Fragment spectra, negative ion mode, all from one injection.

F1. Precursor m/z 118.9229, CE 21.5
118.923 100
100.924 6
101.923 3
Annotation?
Likely inorganic or metal-containing ion. This scan alone may not settle the call. The spectrum may be mixed. Retention 36.4 min.

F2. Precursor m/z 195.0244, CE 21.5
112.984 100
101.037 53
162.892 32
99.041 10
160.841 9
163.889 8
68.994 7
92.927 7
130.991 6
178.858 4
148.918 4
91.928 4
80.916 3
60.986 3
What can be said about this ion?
Likely inorganic or metal-containing ion. The spectrum may be mixed. Retention 36.4 min.

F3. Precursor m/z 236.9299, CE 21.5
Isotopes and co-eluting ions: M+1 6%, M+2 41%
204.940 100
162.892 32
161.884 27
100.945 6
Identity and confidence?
Likely inorganic or metal-containing ion. Retention 36.4 min.

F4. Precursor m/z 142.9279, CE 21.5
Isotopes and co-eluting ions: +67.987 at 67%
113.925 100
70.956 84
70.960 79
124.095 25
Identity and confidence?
Likely inorganic or metal-containing ion. Retention 36.4 min.

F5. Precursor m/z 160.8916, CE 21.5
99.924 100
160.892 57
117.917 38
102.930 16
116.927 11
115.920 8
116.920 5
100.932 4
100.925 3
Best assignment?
Likely inorganic or metal-containing ion. The spectrum may be mixed. Retention 36.4 min.

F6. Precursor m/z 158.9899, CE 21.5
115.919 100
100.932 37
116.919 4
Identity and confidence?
Likely inorganic or metal-containing ion. The spectrum may be mixed. Retention 36.4 min.

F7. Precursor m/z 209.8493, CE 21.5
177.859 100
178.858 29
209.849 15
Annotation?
Likely inorganic or metal-containing ion. Retention 36.4 min.

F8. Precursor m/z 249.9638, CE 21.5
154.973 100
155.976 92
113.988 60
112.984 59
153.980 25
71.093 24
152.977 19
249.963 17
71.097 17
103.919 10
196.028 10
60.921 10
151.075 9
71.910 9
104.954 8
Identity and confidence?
Likely inorganic or metal-containing ion. The spectrum may be mixed. Retention 36.4 min.

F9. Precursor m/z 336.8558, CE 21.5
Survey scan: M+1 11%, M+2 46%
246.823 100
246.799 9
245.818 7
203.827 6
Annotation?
Likely inorganic or metal-containing ion. This scan alone may not settle the call. Retention 36.4 min.

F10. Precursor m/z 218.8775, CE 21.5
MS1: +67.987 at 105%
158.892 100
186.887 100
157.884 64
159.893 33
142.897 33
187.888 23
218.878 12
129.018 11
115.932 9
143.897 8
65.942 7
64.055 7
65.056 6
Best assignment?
Likely inorganic or metal-containing ion. Retention 36.4 min.

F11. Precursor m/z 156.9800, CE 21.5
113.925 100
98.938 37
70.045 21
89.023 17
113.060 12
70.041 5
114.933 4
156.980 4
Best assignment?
Likely inorganic or metal-containing ion. Retention 36.4 min.

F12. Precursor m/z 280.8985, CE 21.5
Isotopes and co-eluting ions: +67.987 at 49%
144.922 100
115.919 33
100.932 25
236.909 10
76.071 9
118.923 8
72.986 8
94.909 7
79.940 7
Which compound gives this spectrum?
Likely inorganic or metal-containing ion. Retention 36.4 min.

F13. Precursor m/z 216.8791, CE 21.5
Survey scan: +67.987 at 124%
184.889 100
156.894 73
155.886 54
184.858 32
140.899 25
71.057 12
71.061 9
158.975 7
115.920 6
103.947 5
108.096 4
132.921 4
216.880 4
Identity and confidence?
Likely inorganic or metal-containing ion. Retention 36.4 min.

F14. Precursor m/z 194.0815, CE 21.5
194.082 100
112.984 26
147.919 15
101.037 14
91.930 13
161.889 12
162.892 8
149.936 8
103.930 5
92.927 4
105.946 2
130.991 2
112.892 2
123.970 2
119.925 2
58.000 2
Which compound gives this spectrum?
Likely inorganic or metal-containing ion. This scan alone may not settle the call. The spectrum may be mixed. Retention 36.4 min.

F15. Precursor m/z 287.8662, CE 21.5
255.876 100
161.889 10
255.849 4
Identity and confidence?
Likely inorganic or metal-containing ion. This scan alone may not settle the call. Retention 36.4 min.

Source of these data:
Sample origin: Solanum lycopersicum
Mass spectrometer: Thermo Q Exactive Plus Orbitrap
Preparation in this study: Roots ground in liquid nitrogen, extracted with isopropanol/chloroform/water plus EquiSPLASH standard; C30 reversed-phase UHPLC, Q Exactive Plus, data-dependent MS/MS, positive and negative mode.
Run details: treatment: hypoxia (48 h waterlogging); extract: isopropanol/chloroform/methanol lipid extraction; method: C30 reversed phase, negative mode; strain: Moneymaker; material: roots
Dataset: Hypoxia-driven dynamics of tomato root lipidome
